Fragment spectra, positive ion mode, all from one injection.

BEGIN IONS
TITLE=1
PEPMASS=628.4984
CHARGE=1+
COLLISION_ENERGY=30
89.0601 999 C4H9O2+
133.0858 631 C6H13O3+
184.0806 227
211.1051 254
302.7924 409
397.1478 261
443.5003 214
458.0907 208
472.4926 241
486.0770 219
END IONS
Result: Tentative composition C32H70NO10+. Retention 6.9 min.

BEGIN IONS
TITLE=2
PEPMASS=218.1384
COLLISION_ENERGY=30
63.0053 287
101.0911 264
137.1503 260
151.0751 999 C9H11O2+ (CH9NO2 lost)
165.9309 244
183.1013 480 C10H15O3+ (H2O + NH3 lost)
183.1297 231
END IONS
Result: Tentative composition C10H20NO4+. The spectrum may be mixed. Retention 6.9 min.

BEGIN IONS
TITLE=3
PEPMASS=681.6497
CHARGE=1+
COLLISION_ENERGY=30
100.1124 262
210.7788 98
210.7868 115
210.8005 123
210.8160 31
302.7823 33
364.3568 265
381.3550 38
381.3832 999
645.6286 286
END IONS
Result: Composition C42H85N2O4+; not identified further. Retention 6.9 min.

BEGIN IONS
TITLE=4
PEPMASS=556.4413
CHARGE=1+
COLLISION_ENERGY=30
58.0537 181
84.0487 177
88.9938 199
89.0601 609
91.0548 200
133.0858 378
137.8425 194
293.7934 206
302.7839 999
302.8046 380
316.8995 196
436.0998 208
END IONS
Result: Tentative composition C28H62NO9+. Some main peaks are unassigned, so the spectrum may be mixed. Retention 6.9 min.

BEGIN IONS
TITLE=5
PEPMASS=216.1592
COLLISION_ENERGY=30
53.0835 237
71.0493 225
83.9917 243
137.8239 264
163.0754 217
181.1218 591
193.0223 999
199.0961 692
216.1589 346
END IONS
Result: Mass differences fit H2O + NH3 to 181.1218. Retention 6.9 min.

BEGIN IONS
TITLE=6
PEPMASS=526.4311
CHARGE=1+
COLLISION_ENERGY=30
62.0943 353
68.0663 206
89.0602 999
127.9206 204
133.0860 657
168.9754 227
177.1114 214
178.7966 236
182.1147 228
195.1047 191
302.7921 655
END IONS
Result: Tentative composition C27H60NO8+. This spectrum alone may not be enough to confirm it. Retention 6.9 min.

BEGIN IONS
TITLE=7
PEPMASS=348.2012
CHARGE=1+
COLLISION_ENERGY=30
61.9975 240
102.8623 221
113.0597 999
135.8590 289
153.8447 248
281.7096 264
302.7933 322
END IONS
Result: [M+NH4]+ of C16H26O7; best candidate, uncertain: Tetraethylene glycol dimethacrylate, C=C(C)C(=O)OCCOCCOCCOCCOC(=O)C(=C)C. Some main peaks are unassigned, so the spectrum may be mixed. Retention 6.9 min.

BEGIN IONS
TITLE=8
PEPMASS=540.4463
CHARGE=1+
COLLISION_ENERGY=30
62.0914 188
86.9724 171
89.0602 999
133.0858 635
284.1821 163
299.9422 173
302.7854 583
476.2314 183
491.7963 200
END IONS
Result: Tentative composition C28H62NO8+. Some main peaks are unassigned, so the spectrum may be mixed. Retention 6.9 min.

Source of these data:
Mass spectrometer: Thermo Q Exactive HF-X Orbitrap
This injection: method: data-dependent MS2, positive mode; run type: pooled QC; material: Hep3B Cells; chromatography: Reversed phase; Thermo Accucore C30 (150 x 2.1mm,2.6um)
Dataset: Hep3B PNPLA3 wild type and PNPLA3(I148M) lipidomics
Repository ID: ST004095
